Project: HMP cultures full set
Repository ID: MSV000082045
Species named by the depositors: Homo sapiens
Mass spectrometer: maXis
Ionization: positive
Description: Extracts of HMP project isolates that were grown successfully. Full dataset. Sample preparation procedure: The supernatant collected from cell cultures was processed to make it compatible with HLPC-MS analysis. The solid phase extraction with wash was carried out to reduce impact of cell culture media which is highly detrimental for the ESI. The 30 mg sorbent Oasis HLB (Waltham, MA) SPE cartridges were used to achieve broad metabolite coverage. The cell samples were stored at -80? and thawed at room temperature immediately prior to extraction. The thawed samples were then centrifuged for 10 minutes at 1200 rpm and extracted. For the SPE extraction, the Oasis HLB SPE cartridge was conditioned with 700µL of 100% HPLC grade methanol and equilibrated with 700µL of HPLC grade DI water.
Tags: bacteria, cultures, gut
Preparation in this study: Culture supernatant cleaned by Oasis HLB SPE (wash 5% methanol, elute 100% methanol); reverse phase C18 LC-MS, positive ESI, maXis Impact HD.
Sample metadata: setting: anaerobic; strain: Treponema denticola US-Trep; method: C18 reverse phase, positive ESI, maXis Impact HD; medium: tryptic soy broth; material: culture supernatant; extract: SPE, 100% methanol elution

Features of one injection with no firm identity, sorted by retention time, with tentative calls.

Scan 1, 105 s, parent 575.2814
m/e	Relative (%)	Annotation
110.0714	18.46	C5H8N3+
116.0678	6.06
120.0808	37.18
155.0946	13.64
167.1170	9.23	C7H13N5+•
182.0941	5.79
187.1096	8.68	C8H15N2O3+
195.1166	10.33	C15H15+
198.1200	10.05
209.0931	5.10	C10H13N2O3+
213.1226	24.11
216.0990	12.67	C8H14N3O4+
216.1234	14.47
217.0873	5.65	C13H13O3+
217.1320	43.12
226.1183	17.49	C10H16N3O3+
234.1086	17.08	C8H16N3O5+
235.1159	16.81	C6H15N6O4+
245.1287	48.22	C14H17N2O2+
246.1305	16.11
249.1015	8.54
313.1488	4.96
314.1740	38.16
323.1737	6.20
331.1630	43.95	C13H23N4O6+
342.1792	12.40	C14H24N5O5+
344.1681	6.75
419.7109	8.40
428.2131	49.05	C18H30N5O7+ (loss of C9H9NO)
429.2087	7.71	C17H29N6O7+ (loss of C10H10O)
442.2408	5.10	C20H34N4O7+•
524.3019	5.51
524.6666	6.20
557.2836	8.12
573.3098	5.92
575.2850	100.00	C27H39N6O8+ precursor
Interpretation: [M+H]+ of C27H38N6O8; a weak lead is NC(=O)CCC(NC(=O)C1CCCN1C(=O)C1CCCN1C(=O)C(N)Cc1ccccc1)C(=O)NC(CO)C(=O)O or something close to it. Class: Polypeptides. (p = 0.51).
Structure candidates for C27H38N6O8 [M+H]+, most likely first: NC(=O)CCC(NC(=O)C1CCCN1C(=O)C1CCCN1C(=O)C(N)Cc1ccccc1)C(=O)NC(CO)C(=O)O: 41%; not listed: 59%

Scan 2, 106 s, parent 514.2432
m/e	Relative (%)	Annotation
84.0461	1.65
110.0724	1.90	C5H8N3+
112.0859	2.11
115.0903	1.96
116.0696	3.81
125.0725	1.85
129.1048	2.78
137.0695	2.11
140.0789	2.32
145.0689	1.90	C7H13OS+
158.0893	2.78
167.0826	9.42	C8H11N2O2+
175.1173	2.16
187.0873	1.96	C11H11N2O+
195.0782	3.09	C9H11N2O3+
197.1336	1.65	C15H17+
210.1313	2.01
218.1137	1.65	C8H16N3O4+
237.1184	2.21
244.1307	6.23
251.1519	2.06	C12H19N4O2+
254.1509	2.06	C12H20N3O3+
255.1433	11.53
271.1447	1.70
283.1177	2.26
285.1310	2.26
300.1442	2.26
301.1577	5.15
306.1527	1.65
318.1347	1.60
349.1835	1.90
387.1914	1.70
420.7209	1.80
442.8234	2.06
511.2556	2.06
514.2438	100.00	C21H36N7O6S+ precursor
Interpretation: C21H36N7O6S+; most likely C21H35N7O6S as [M+H]+. No structure assigned. A better scan would help confirm this. (p = 0.76)

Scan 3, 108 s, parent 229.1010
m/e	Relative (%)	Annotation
104.0524	2.00
125.0711	21.63	C6H9N2O+ (loss of C4H8OS)
153.1016	7.81	C8H13N2O+ (loss of C2H4OS)
181.0976	100.00	C9H13N2O2+ (loss of CH4S)
182.0993	8.62
229.1010	50.39	C10H17N2O2S+ precursor
Interpretation: [M+H]+ of C10H16N2O2S; a weak lead is cyclo(methionylpropyl), CSCCC1NC(=O)C2CCCN2C1=O or something close to it. (p = 0.60).
Structure candidates for C10H16N2O2S [M+H]+, most likely first: cyclo(methionylpropyl), CSCCC1NC(=O)C2CCCN2C1=O: 60%; not listed: 40%

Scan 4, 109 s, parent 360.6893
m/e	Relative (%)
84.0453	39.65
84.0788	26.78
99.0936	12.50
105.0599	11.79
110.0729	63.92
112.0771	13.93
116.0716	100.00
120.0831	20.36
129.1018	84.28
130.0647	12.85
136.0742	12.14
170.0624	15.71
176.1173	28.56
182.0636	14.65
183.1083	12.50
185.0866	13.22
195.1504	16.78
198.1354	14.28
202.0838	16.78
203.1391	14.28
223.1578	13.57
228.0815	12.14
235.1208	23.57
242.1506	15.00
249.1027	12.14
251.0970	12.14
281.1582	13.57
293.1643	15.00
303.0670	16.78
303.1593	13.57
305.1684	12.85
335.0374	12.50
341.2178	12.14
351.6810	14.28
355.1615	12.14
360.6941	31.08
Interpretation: By mass alone: 116.0716 C5H10NO2+, 112.0771 C6H10NO+, 84.0453 C4H6NO+. Commonly read as 84.0453 (glutamate or glutamine fragment), though other structures fit.

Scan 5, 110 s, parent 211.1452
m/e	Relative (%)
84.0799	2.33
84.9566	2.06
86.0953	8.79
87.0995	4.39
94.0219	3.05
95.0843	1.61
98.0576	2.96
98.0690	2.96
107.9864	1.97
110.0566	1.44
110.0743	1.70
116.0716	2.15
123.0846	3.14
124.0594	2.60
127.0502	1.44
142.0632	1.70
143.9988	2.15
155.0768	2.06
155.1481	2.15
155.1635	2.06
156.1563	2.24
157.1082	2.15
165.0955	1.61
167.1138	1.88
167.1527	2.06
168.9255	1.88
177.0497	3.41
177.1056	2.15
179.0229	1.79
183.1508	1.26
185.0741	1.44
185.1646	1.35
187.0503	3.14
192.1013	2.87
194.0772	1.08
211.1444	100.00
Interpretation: Ion formula probably C11H19N2O2+. A better scan would help confirm this.

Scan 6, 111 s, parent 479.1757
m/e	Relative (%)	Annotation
86.0942	8.06
110.0702	10.28
116.0722	3.83
125.0752	7.46
130.0502	3.83
130.0723	4.64
136.0788	7.16	C5H14NOS+
144.0591	4.43	C5H10N3S+
153.1042	4.84
154.0853	4.94
166.0596	4.43	C5H9N3NaO2+
173.0900	10.18	C5H14N2NaO3+
181.0909	3.73
182.1023	3.33
183.1570	3.33
187.1080	10.18	C8H15N2O3+
198.1086	4.64
199.1480	4.03	C15H19+
203.1038	11.59
204.0844	3.53
229.1051	3.73
229.1544	3.93
230.1025	3.93
251.0837	100.00
252.0901	12.71
253.0772	4.13
253.1310	6.15
270.1451	34.89
271.1463	6.85
284.1615	14.61
357.1907	3.53
364.2311	4.64
390.8851	4.64
394.2219	3.83
465.1956	3.93
476.2495	4.84
Interpretation: Ion formula probably C20H32N4NaO4S2+. A better scan would help confirm this. (p = 0.79)

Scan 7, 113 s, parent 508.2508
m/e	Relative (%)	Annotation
86.0968	10.18	C5H12N+
93.0437	2.78
110.0714	52.34	C5H8N3+
111.0749	3.00
120.0843	2.06
129.1017	1.97
136.0509	1.47
136.0768	5.56	C8H10NO+
141.0707	1.90
141.1034	3.25	C7H13N2O+
155.0875	1.31
156.0779	1.53
166.0614	1.90
169.0623	1.44
181.1018	1.28
209.1042	2.44	C9H13N4O2+
215.1413	2.19	C10H19N2O3+
216.1437	1.34
227.1147	9.77
230.1232	1.94
244.1269	1.75
245.1422	4.46
254.1483	2.03
263.1448	2.65
301.1374	1.50
314.1733	1.87
375.2053	1.81
391.2135	7.68
392.2037	1.94
419.2039	10.46	C19H27N6O5+ (loss of C3H7NO2)
420.2081	3.87
437.2118	3.84
491.2586	2.40
505.2372	2.00
506.2445	2.12
508.2526	100.00	C22H34N7O7+ precursor
Interpretation: C22H34N7O7+; most likely C22H33N7O7 as [M+H]+. No structure assigned. (p = 0.88).
Structure candidates for C22H33N7O7 [M+H]+, most likely first: CCC(C)C(NC(=O)CNC(=O)C1CCC(=O)N1)C(=O)NC(Cc1cnc[nH]1)C(=O)NC(C)C(=O)O (in silico): 21%; not listed: 79%

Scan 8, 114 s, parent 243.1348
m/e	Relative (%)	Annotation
84.0437	47.02	C4H6NO+ (loss of C7H13NO3)
84.0702	5.52
85.0559	4.42
85.0745	3.31
86.0971	100.00	C5H12N+ (loss of C6H7NO4)
101.0736	3.97
118.0633	4.64
120.0825	9.71
126.0537	6.84
127.0428	5.30
129.0664	12.81	C5H9N2O2+ (loss of C6H10O2)
130.0497	14.34	C5H8NO3+ (loss of C6H11NO)
132.1010	5.52
138.1102	5.30
139.0840	6.84
147.0734	6.18
148.0391	5.74	C8H6NO2+ (loss of C3H13NO2)
150.0544	6.18	C8H8NO2+ (loss of C3H11NO2)
154.0700	7.51
157.1117	6.62
168.1010	5.30
169.1700	4.64
174.1196	7.73
175.1164	5.96
181.0940	4.64
185.1562	2.65
196.1181	5.74
197.1293	75.49	C10H17N2O2+ (loss of CH2O2)
198.1169	2.65
199.1786	3.75
200.1000	5.74
213.1269	5.52
215.1360	4.64
225.1223	46.14	C11H17N2O3+ (loss of H2O)
240.1829	4.64
Interpretation: C11H19N2O4+; most likely C11H18N2O4 as [M+H]+. No structure assigned. (p = 0.80).
Structure candidates for C11H18N2O4 [M+H]+, most likely first: 3-(5-butan-2-yl-3,6-dioxopiperazin-2-yl)propanoic acid, CCC(C)C1NC(=O)C(CCC(=O)O)NC1=O: 7%; PyroglutamylIsoleucine, CCC(C)C(NC(=O)C1CCC(=O)N1)C(=O)O: 6%; Pyroglutamylleucine, CC(C)CC(NC(=O)C1CCC(=O)N1)C(=O)O: 5%; not listed: 82%

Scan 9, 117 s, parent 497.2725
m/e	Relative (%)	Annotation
86.0972	2.58
127.0868	12.87	C6H11N2O+
133.0604	2.77
155.0825	18.90	C7H11N2O2+
156.0811	2.05
213.0885	2.92
230.1144	100.00	C9H16N3O4+
231.1166	11.13
240.1693	3.41
250.1592	2.18
259.1164	9.43
260.1136	2.57
268.1654	3.93
365.2221	2.02
497.2716	13.54	C22H37N6O7+ precursor
Interpretation: [M+H]+ of C22H36N6O7; a weak lead is CCC(C)C(NC(=O)C1CCCN1C(=O)CN)C(=O)N1CCCC1C(=O)NC(CC(N)=O)C(=O)O or something close to it. Class: Polypeptides. (p = 0.52).
Structure candidates for C22H36N6O7 [M+H]+, most likely first: CCC(C)C(NC(=O)C1CCCN1C(=O)CN)C(=O)N1CCCC1C(=O)NC(CC(N)=O)C(=O)O: 30%; CC(C)CC(NC(=O)C1CCCN1C(=O)CN)C(=O)N1CCCC1C(=O)NC(CC(N)=O)C(=O)O (in silico): 10%; not listed: 60%

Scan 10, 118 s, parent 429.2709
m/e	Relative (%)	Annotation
84.0438	6.93	C4H6NO+
84.0806	6.08	C5H10N+
86.0965	56.40	C5H12N+
101.0670	4.37
110.0677	4.37
119.0829	3.73
120.0810	4.37
125.0701	4.26	C6H9N2O+
130.0645	10.02	C9H8N+
133.0648	4.69	C9H9O+
169.1335	4.05	C9H17N2O+
181.0990	3.95
185.1263	3.84
185.1627	5.55
187.1461	6.29
188.0813	4.26	C10H10N3O+
199.1851	8.53
203.1031	100.00	C8H15N2O4+
204.1060	10.02
215.1362	9.81
217.1238	7.14	C14H17O2+
218.1208	4.16
219.1346	11.41	C9H19N2O4+
223.1059	4.05
225.1219	3.84
227.1797	4.26	C17H23+
229.1569	4.48	C11H21N2O3+
243.1394	5.97
246.1498	3.73
266.1118	4.58
279.0922	3.73
284.0989	4.58
313.1623	3.95
330.2028	10.24	C15H28N3O5+ (loss of C5H9NO)
412.1692	4.16
429.2704	14.71	C20H37N4O6+ precursor
Interpretation: Ion formula probably C20H37N4O6+. (p = 0.63)

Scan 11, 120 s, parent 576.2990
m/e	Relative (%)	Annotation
101.0730	13.91
110.0715	41.97	C5H8N3+
120.0824	32.95
126.0539	8.79
155.0931	25.00	C6H11N4O+
166.0627	9.63
198.1188	20.33
213.1234	100.00	C10H17N2O3+
214.1266	17.82
216.1054	16.44
216.1211	20.41
217.0816	10.10	C8H13N2O5+
217.1245	61.93	C14H17O2+
226.1185	20.96	C10H16N3O3+
234.1097	7.87	C8H16N3O5+
235.1188	26.98
245.1290	37.16	C14H17N2O2+
249.0992	14.68
259.1306	9.71	C11H19N2O5+
266.1284	19.50	C16H16N3O+
288.1935	8.64	C13H26N3O4+
297.1808	11.01	C15H25N2O4+
307.1649	9.71	C16H23N2O4+
314.1758	95.63	C19H24NO3+
315.1743	15.30	C23H23O+
331.1615	30.28	C13H23N4O6+
332.1672	10.55
341.1790	8.71
363.1790	17.43
419.7200	16.29
428.2148	41.66	C18H30N5O7+ (loss of C10H12O)
468.2448	11.70	C21H34N5O7+ (loss of C7H8O)
489.2778	7.95
519.2803	17.82	C26H39N4O7+ (loss of C2H3NO)
573.3091	7.65
576.2965	53.84
Interpretation: Ion formula probably C28H42N5O8+. A better scan would help confirm this. (p = 0.67)

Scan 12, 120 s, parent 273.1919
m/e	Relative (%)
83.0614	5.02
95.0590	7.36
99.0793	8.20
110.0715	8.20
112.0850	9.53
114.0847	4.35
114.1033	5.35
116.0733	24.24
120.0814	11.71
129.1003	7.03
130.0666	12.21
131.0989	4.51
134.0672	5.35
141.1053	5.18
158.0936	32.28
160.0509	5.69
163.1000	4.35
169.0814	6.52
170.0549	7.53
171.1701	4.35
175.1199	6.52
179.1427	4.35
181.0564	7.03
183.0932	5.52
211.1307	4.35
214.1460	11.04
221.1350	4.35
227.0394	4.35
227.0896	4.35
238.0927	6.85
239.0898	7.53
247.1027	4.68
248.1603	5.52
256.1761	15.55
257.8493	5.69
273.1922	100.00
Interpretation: C12H25N4O3+; most likely C12H24N4O3 as [M+H]+. No structure assigned.

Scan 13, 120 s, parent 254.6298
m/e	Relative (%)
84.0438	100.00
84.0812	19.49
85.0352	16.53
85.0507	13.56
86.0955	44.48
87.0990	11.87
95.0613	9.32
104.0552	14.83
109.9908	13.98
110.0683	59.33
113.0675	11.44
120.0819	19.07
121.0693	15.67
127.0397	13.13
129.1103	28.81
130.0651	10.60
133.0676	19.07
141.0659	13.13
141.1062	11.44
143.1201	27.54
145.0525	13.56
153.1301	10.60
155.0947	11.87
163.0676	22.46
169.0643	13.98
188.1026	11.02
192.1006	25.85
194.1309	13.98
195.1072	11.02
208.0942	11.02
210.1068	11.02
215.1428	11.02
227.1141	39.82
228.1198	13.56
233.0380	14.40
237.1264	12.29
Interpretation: No annotation.

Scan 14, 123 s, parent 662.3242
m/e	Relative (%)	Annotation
86.0962	3.44	C5H12N+
110.0736	8.30
111.0722	3.44
129.1007	4.28
136.0783	3.50
141.0663	8.56	C6H9N2O2+
147.0751	7.91
154.0453	4.15
177.0805	3.63
204.0770	3.76	C10H10N3O2+
216.1003	3.57	C9H10N7+
221.1011	17.05
231.0902	3.63
233.1249	5.64
244.0921	6.68
244.1300	37.23
245.1300	7.07	C14H17N2O2+
249.0972	32.42
260.1144	11.41
278.1245	41.19
279.1276	6.23
306.1199	55.37
307.1231	8.69
376.1897	5.64
391.1452	3.96
391.2028	6.35
392.2083	5.77
419.2039	24.26
420.2108	8.95
605.2956	5.71	C28H41N6O9+ (loss of CH3N3)
641.3115	6.35
643.2969	3.83
659.3146	3.50
660.3204	11.74
660.3628	6.03
662.3262	100.00
Interpretation: C29H44N9O9+; most likely C29H43N9O9 as [M+H]+. No structure assigned. A better scan would help confirm this. (p = 0.70)

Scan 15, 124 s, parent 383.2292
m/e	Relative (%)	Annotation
84.0447	33.57	C4H6NO+
86.0970	24.48	C5H12N+
101.0702	29.88	C4H9N2O+
110.0711	100.00	C5H8N3+
111.0735	8.66
155.0925	47.97	C6H11N4O+
166.0614	6.77	C7H8N3O2+
176.0836	10.93
181.0967	9.36	C9H13N2O2+
183.1500	30.86	C10H19N2O+
197.1279	15.43	C10H17N2O2+ (loss of C8H14N2O3)
199.1104	10.41	C12H13N3+•
207.1253	14.05	C10H15N4O+ (loss of C8H16O4)
208.1072	7.58	C10H14N3O2+ (loss of C8H17NO3)
209.0956	6.75	C15H13O+ (loss of C3H18N4O4)
211.1434	12.63	C11H19N2O2+ (loss of C7H12N2O3)
217.1194	39.09	C9H17N2O4+ (loss of C9H14N2O)
229.1531	23.88
235.1172	19.31
237.1254	11.20	C12H17N2O3+ (loss of C6H14N2O2)
249.0980	17.57
252.1695	7.77	C13H22N3O2+ (loss of C5H9NO3)
259.1368	16.66
266.1262	50.88	C13H18N2O4+•
270.8194	13.76
286.1763	64.75	C13H24N3O4+ (loss of C5H7NO)
287.1763	7.62	C17H23N2O2+ (loss of CH8N2O3)
296.1620	21.31	C14H22N3O4+ (loss of C4H9NO)
300.1465	7.90
301.1552	8.09	C17H21N2O3+ (loss of CH10N2O2)
314.1695	14.45	C14H24N3O5+ (loss of C4H7N)
315.1544	56.05
363.1782	90.58
363.6801	32.59
364.1830	9.99
383.2321	22.38	C18H31N4O5+ precursor
Interpretation: C18H31N4O5+; most likely C18H30N4O5 as [M+H]+. No structure assigned. A better scan would help confirm this. (p = 0.93).
Structure candidates for C18H30N4O5 [M+H]+, most likely first: CC(C)CC(NC(=O)C1CCCN1C(=O)CNC(=O)C1CCCN1)C(=O)O (in silico): 7%; CCC(C)C(NC(=O)C1CCCN1C(=O)CNC(=O)C1CCCN1)C(=O)O (in silico): 7%; not listed: 86%

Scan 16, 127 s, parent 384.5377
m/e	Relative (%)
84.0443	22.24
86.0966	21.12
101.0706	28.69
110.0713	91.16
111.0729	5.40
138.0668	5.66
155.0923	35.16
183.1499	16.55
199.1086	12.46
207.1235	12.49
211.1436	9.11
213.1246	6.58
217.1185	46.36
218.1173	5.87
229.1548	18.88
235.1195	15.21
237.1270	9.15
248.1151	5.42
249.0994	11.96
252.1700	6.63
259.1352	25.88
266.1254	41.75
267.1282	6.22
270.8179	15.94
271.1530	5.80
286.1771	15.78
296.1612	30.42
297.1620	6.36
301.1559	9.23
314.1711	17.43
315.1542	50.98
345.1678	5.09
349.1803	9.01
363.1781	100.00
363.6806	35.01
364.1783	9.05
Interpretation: By mass alone: 101.0706 C4H9N2O+, 86.0966 C5H12N+, 84.0443 C4H6NO+. Commonly read as 86.0966 (leucine or isoleucine immonium), 84.0443 (glutamate or glutamine fragment), though other structures fit.
